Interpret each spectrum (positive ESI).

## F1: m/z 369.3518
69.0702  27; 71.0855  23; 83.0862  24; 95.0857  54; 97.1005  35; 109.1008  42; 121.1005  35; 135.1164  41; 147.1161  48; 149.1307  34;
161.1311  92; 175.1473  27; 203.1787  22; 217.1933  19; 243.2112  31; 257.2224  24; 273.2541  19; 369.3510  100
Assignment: The ion is C27H45+. (p = 1.00).
Peak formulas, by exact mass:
m/z 69.0702 C5H9+
m/z 71.0855 C5H11+
m/z 83.0862 C6H11+
m/z 95.0857 C7H11+
m/z 97.1005 C7H13+
m/z 109.1008 C8H13+
m/z 121.1005 C9H13+
m/z 135.1164 C10H15+
m/z 147.1161 C11H15+
m/z 175.1473 C13H19+
m/z 203.1787 C15H23+
m/z 243.2112 C18H27+
m/z 369.3510 C27H45+ (precursor)

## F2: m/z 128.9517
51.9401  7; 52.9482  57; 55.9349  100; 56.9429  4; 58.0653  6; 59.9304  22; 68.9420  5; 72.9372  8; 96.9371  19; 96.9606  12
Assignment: Likely inorganic or metal-containing ion. (p = 0.80).

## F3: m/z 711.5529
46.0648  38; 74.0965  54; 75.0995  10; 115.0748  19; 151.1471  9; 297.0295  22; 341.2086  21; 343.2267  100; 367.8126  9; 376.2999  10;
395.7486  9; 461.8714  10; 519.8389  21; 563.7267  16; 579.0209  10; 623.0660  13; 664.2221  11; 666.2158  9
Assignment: Small ions: 74.0965 C4H12N+, 46.0648 C2H8N+. Tentative formulas, best first: C40H75N2O8+ (43% of fragment height). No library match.

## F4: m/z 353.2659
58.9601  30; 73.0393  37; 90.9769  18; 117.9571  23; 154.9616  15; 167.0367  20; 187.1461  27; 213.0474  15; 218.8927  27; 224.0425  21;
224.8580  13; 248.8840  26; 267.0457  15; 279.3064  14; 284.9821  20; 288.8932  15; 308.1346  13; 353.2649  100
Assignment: Small ions: 73.0393 C2H5N2O+. Formula: undetermined. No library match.

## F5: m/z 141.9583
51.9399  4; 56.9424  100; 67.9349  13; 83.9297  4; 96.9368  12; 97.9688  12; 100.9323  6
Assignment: Likely inorganic or metal-containing ion. (p = 0.80).

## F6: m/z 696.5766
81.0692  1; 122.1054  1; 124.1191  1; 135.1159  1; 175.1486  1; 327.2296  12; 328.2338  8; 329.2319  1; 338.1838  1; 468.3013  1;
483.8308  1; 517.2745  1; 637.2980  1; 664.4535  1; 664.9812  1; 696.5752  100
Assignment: Probably CE 20:4, C47H76O2, as [M+Na]+. The selected precursor is its M+1 isotope peak. (p = 0.76).

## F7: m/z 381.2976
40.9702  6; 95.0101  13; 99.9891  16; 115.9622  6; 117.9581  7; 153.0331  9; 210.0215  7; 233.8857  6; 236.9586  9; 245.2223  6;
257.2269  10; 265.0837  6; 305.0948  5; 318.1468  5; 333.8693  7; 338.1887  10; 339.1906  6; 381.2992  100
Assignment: Formula: undetermined. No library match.

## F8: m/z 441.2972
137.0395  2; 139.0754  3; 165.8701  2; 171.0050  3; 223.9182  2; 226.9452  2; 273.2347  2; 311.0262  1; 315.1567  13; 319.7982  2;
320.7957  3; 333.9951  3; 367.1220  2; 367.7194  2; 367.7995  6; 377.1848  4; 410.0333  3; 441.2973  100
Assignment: Likely formula C26H42O4 ([M+Na]+, ion C26H42NaO4+).

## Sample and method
Organism: Homo sapiens
Instrument: 6545 Q-TOF LC/MS
Dose: 15 uL injection
Study: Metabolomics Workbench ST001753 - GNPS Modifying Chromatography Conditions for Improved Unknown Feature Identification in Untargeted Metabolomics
